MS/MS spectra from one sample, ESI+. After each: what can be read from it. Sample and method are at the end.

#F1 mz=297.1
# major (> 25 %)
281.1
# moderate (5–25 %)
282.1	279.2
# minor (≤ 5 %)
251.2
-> Reads as siloxane background ion. This scan alone may not settle the call. Confidence 0.93. Observed at 35.2 min. Energy setting: 35.

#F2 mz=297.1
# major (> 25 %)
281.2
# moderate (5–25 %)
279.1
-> Reads as siloxane background ion. This scan alone may not settle the call. Confidence 0.93. Observed at 34.0 min. Energy setting: 35.

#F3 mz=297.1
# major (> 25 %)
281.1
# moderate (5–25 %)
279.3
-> Reads as siloxane background ion. This scan alone may not settle the call. Confidence 0.93. Observed at 34.1 min. Energy setting: 35.

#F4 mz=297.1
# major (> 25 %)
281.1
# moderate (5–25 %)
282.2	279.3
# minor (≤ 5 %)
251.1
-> Reads as siloxane background ion. This scan alone may not settle the call. Confidence 0.93. Observed at 35.0 min. Energy setting: 35.

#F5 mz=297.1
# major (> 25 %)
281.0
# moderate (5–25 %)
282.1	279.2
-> Reads as siloxane background ion. This scan alone may not settle the call. Confidence 0.93. Observed at 35.2 min. Energy setting: 35.

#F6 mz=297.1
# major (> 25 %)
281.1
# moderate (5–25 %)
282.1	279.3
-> Reads as siloxane background ion. This scan alone may not settle the call. Confidence 0.93. Observed at 34.9 min. Energy setting: 35.

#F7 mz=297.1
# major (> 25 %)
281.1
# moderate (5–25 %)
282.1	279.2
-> Reads as siloxane background ion. This scan alone may not settle the call. Confidence 0.93. Observed at 35.1 min. Energy setting: 35.

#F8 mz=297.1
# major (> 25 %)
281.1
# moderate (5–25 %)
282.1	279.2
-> Reads as siloxane background ion. This scan alone may not settle the call. Confidence 0.93. Observed at 34.6 min. Energy setting: 35.

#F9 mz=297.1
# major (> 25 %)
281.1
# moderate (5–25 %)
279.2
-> Reads as siloxane background ion. This scan alone may not settle the call. Confidence 0.93. Observed at 33.4 min. Energy setting: 35.

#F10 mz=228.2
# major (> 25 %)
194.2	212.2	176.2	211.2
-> Ion formula probably C13H26NO2+. This scan alone may not settle the call. Observed at 35.4 min. Energy setting: 35.

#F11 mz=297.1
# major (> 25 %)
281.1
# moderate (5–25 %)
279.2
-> Reads as siloxane background ion. This scan alone may not settle the call. Confidence 0.93. Observed at 33.4 min. Energy setting: 35.

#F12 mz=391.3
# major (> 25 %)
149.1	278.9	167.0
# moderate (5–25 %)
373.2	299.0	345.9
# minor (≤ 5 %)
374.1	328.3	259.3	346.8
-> Ion formula probably C24H39O4+. Confidence 0.66. Observed at 34.9 min. Energy setting: 35.

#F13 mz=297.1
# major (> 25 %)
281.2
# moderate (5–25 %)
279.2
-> Reads as siloxane background ion. This scan alone may not settle the call. Confidence 0.93. Observed at 34.1 min. Energy setting: 35.

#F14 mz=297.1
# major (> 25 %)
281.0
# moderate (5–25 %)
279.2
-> Reads as siloxane background ion. This scan alone may not settle the call. Confidence 0.93. Observed at 34.3 min. Energy setting: 35.

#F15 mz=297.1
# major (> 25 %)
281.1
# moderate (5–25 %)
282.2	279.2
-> Reads as siloxane background ion. This scan alone may not settle the call. Confidence 0.93. Observed at 34.9 min. Energy setting: 35.

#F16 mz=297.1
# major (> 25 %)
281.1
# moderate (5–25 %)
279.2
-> Reads as siloxane background ion. This scan alone may not settle the call. Confidence 0.93. Observed at 34.1 min. Energy setting: 35.

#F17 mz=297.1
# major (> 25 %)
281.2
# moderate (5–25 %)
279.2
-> Reads as siloxane background ion. This scan alone may not settle the call. Confidence 0.93. Observed at 34.2 min. Energy setting: 35.

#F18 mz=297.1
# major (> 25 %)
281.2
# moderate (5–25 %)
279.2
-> Reads as siloxane background ion. This scan alone may not settle the call. Confidence 0.93. Observed at 34.6 min. Energy setting: 35.

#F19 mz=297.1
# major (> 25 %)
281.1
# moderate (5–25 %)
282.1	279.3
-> Reads as siloxane background ion. This scan alone may not settle the call. Confidence 0.93. Observed at 34.6 min. Energy setting: 35.

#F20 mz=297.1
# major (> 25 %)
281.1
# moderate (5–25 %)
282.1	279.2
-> Reads as siloxane background ion. This scan alone may not settle the call. Confidence 0.93. Observed at 34.8 min. Energy setting: 35.

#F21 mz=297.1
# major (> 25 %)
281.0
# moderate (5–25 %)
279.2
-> Reads as siloxane background ion. This scan alone may not settle the call. Confidence 0.93. Observed at 35.0 min. Energy setting: 35.

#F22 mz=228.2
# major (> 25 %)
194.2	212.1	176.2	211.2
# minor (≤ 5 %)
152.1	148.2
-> Ion formula probably C13H26NO2+. Observed at 35.4 min. Energy setting: 35.

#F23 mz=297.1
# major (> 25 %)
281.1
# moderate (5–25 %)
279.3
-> Reads as siloxane background ion. This scan alone may not settle the call. Confidence 0.93. Observed at 35.2 min. Energy setting: 35.

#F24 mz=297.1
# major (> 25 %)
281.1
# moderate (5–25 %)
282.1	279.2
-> Reads as siloxane background ion. This scan alone may not settle the call. Confidence 0.93. Observed at 34.7 min. Energy setting: 35.

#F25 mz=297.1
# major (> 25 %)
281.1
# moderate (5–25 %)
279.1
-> Reads as siloxane background ion. This scan alone may not settle the call. Confidence 0.93. Observed at 34.3 min. Energy setting: 35.

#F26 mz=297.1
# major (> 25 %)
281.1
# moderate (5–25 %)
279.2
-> Reads as siloxane background ion. This scan alone may not settle the call. Confidence 0.93. Observed at 35.1 min. Energy setting: 35.

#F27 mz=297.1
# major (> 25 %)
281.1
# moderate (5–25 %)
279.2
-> Reads as siloxane background ion. This scan alone may not settle the call. Confidence 0.93. Observed at 34.9 min. Energy setting: 35.

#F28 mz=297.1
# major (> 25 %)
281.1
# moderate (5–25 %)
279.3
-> Reads as siloxane background ion. This scan alone may not settle the call. Confidence 0.93. Observed at 34.2 min. Energy setting: 35.

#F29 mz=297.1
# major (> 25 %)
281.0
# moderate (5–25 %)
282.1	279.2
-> Reads as siloxane background ion. This scan alone may not settle the call. Confidence 0.93. Observed at 34.7 min. Energy setting: 35.

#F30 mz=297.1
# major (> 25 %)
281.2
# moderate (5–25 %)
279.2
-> Reads as siloxane background ion. This scan alone may not settle the call. Confidence 0.93. Observed at 33.9 min. Energy setting: 35.

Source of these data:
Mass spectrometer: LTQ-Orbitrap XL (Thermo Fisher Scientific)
Sample: blank or medium control
Title: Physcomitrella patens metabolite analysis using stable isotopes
